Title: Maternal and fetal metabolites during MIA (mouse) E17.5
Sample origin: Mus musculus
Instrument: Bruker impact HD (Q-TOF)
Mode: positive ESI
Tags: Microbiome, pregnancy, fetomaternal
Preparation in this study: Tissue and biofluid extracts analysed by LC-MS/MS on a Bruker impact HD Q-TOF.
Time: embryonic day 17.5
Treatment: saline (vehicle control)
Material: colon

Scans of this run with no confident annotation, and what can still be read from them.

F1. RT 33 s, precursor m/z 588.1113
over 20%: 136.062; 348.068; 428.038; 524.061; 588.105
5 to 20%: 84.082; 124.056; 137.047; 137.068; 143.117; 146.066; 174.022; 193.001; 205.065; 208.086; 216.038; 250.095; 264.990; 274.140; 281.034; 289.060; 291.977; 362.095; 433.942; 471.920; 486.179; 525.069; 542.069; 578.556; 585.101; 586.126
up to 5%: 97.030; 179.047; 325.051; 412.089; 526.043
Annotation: Neutral losses: C2H6O to 542.069. Small ions: 136.062 C5H6N5+. Possible markers: 136.062 (protonated adenine).

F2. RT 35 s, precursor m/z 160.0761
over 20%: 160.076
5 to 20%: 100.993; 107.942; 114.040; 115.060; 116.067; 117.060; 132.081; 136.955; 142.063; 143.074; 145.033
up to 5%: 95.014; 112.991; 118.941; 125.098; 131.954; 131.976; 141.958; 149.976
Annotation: Neutral losses: CO to 132.081. Small ions: 132.081 C9H10N+.

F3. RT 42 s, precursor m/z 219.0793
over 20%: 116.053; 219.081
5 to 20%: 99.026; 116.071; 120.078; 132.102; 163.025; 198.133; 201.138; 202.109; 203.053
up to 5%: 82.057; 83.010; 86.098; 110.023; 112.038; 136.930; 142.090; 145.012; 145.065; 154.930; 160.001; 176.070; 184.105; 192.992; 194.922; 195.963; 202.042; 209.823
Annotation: Small ions: 116.071 C5H10NO2+.
